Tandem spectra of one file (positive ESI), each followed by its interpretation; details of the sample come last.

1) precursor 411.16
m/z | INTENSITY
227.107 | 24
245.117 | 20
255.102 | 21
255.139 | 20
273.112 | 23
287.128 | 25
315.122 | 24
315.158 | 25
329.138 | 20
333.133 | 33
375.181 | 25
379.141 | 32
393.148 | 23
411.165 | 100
Probably not a sample metabolite as such: calcium adduct ion, CaC15H33NO7S+. Eluted at 6.4 min.

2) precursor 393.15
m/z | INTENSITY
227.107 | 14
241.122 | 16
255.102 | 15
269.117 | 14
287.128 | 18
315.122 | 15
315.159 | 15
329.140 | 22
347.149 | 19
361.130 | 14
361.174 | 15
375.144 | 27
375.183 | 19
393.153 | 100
Probably not a sample metabolite as such: calcium adduct ion, CaC15H31NO6S+. Eluted at 6.2 min.

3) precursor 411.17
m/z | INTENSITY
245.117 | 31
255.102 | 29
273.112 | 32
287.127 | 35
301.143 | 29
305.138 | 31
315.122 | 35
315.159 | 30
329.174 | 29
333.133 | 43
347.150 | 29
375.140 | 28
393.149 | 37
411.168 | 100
Probably not a sample metabolite as such: calcium adduct ion, CaC16H34NO6Cl+. Eluted at 6.3 min.

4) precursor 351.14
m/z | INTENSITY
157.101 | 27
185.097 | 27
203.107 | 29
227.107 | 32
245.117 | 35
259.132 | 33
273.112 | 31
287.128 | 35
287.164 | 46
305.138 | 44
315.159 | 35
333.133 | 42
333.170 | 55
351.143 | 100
Probably not a sample metabolite as such: calcium adduct ion, CaC18H28O2Cl+. Eluted at 6.0 min.

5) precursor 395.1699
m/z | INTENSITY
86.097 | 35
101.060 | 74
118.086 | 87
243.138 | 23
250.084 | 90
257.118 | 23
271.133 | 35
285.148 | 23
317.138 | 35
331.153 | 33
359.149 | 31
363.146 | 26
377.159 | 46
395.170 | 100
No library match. No formula scored well. Small ions: 118.086 C5H12NO2+, 101.060 C5H9O2+, 86.097 C5H12N+. Commonly read as 86.097 (leucine or isoleucine immonium), though other structures fit. Eluted at 6.1 min.

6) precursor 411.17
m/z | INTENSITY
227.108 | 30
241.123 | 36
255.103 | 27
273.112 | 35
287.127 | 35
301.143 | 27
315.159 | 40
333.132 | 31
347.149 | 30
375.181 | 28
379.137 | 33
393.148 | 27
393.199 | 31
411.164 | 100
Probably not a sample metabolite as such: calcium adduct ion, CaC16H34NO6Cl+. A better scan would help confirm this. Eluted at 6.8 min.

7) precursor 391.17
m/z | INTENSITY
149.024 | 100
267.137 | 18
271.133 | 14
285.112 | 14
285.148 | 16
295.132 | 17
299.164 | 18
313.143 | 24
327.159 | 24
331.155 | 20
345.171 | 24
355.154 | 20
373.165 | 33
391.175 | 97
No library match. No formula scored well. Eluted at 6.4 min.

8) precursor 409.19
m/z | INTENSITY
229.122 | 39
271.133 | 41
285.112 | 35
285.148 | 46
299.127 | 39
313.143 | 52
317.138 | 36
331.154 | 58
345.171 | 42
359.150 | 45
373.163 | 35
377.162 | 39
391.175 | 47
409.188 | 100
Probably not a sample metabolite as such: calcium adduct ion, CaC17H36NO5Cl+. Eluted at 6.9 min.

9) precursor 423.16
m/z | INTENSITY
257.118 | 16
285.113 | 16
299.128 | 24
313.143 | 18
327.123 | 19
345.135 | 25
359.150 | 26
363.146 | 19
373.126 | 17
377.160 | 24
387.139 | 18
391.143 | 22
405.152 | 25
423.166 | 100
Probably not a sample metabolite as such: calcium adduct ion, CaC16H33NO7S+. Eluted at 5.8 min.

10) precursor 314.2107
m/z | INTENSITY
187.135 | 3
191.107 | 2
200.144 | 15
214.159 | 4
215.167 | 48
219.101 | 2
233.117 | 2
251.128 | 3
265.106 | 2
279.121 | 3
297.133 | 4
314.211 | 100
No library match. No formula scored well. Eluted at 6.2 min.

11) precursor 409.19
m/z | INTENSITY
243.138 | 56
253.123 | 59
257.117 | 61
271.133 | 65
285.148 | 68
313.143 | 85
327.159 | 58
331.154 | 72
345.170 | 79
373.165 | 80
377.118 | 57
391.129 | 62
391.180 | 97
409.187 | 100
Probably not a sample metabolite as such: calcium adduct ion, CaC17H36NO5Cl+. A better scan would help confirm this. Eluted at 6.2 min.

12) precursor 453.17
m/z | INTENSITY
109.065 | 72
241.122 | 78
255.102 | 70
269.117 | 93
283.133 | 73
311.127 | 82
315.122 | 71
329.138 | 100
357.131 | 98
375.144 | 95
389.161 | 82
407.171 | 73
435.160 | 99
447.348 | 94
Reads as metal adduct ion. Eluted at 5.8 min.

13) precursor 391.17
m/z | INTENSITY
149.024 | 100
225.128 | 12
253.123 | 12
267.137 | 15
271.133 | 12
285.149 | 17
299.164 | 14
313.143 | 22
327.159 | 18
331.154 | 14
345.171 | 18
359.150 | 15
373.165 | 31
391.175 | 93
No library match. No formula scored well. Eluted at 6.9 min.

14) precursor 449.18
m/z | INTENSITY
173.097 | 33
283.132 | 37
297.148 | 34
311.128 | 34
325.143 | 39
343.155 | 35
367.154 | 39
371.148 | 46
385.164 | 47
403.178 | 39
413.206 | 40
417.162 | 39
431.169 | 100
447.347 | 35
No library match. No formula scored well. Eluted at 6.0 min.

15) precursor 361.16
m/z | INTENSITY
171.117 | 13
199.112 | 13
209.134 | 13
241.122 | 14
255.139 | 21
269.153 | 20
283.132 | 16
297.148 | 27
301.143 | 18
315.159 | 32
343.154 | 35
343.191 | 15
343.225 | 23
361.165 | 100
Probably not a sample metabolite as such: calcium adduct ion, CaC15H31NO4S+. Eluted at 6.5 min.

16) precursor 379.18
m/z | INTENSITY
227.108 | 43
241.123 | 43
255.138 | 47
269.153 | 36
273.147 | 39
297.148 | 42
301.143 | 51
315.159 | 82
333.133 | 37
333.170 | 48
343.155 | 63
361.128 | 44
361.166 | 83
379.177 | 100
Probably not a sample metabolite as such: calcium adduct ion, CaC16H34NO4Cl+. Eluted at 5.8 min.

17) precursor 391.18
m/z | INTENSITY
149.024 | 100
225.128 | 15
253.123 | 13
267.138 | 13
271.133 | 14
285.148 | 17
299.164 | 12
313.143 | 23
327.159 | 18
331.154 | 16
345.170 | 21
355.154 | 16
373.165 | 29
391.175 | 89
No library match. No formula scored well. Eluted at 6.6 min.

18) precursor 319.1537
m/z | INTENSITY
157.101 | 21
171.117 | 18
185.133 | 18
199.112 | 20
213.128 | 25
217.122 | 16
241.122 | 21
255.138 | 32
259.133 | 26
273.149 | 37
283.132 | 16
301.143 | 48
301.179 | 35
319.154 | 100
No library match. No formula scored well. Small ions: 171.117 C13H15+. Eluted at 6.9 min.

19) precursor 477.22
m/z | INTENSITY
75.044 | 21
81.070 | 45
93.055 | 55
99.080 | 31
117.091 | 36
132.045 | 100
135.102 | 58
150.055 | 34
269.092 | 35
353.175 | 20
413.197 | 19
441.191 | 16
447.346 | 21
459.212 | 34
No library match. No formula scored well. Small ions: 135.102 C6H15O3+, 117.091 C6H13O2+, 99.080 C6H11O+, 93.055 C3H9O3+, 81.070 C6H9+, 75.044 C3H7O2+. Eluted at 6.7 min.

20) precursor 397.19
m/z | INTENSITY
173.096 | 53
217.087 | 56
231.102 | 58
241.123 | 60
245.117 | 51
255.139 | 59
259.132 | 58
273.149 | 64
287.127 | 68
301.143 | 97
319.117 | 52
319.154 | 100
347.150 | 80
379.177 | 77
Probably not a sample metabolite as such: calcium adduct ion, CaC16H36NO5Cl+. Eluted at 6.9 min.

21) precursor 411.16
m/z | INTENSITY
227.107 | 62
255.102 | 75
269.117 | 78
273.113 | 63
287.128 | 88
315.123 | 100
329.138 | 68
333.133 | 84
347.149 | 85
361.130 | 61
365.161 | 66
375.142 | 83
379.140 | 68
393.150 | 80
Probably not a sample metabolite as such: calcium adduct ion, CaC15H33NO7S+. Eluted at 5.8 min.

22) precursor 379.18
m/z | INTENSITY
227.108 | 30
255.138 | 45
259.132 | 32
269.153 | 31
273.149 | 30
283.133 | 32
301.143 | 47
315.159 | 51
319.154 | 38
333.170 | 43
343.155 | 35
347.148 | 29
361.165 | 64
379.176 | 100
Probably not a sample metabolite as such: calcium adduct ion, CaC16H34NO4Cl+. Eluted at 6.7 min.

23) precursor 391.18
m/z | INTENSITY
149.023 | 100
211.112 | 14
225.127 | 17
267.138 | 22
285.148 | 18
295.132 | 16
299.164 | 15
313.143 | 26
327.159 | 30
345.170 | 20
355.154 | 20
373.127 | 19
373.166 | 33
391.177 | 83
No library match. No formula scored well. Eluted at 6.1 min.

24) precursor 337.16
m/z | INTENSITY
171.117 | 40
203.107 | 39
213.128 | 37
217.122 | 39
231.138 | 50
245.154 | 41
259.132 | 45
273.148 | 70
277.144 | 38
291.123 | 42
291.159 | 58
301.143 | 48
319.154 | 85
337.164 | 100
Probably not a sample metabolite as such: calcium adduct ion, CaC13H31NO4S+. Eluted at 6.4 min.

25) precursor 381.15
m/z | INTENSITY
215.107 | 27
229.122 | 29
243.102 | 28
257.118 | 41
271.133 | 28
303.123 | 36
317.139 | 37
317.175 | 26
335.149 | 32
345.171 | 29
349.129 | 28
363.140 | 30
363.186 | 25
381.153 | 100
Probably not a sample metabolite as such: calcium adduct ion, CaC14H31NO6S+. Eluted at 6.2 min.

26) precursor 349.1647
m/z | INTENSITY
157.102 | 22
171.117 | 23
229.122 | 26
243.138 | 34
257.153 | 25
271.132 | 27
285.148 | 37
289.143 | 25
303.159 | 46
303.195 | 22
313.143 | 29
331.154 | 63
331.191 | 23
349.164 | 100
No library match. No formula scored well. Small ions: 171.117 C13H15+. Eluted at 6.9 min.

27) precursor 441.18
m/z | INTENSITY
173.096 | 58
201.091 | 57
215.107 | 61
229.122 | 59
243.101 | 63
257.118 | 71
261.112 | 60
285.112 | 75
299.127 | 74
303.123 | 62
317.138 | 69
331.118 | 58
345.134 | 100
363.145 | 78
Probably not a sample metabolite as such: calcium adduct ion, CaC17H36NO7Cl+. Eluted at 6.2 min.

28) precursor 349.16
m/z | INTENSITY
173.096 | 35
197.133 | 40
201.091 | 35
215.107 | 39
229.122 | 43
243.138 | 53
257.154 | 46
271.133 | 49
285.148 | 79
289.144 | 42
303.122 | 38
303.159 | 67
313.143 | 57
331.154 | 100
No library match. No formula scored well. Eluted at 5.9 min.

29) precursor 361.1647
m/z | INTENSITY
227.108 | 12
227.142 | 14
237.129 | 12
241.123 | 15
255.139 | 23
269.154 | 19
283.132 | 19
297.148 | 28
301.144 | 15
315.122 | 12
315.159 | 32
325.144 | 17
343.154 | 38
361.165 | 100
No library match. No formula scored well. Eluted at 6.1 min.

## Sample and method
Source given for the study: environmental samples
Acquired on: Q Exactive
Sample: latitude and longitude as deposited: 34.85 N, 121.45 W; extract: PPL solid-phase extraction, methanol elution; method: C18 reverse phase, positive ESI, Q Exactive; material: seawater dissolved organic matter
Data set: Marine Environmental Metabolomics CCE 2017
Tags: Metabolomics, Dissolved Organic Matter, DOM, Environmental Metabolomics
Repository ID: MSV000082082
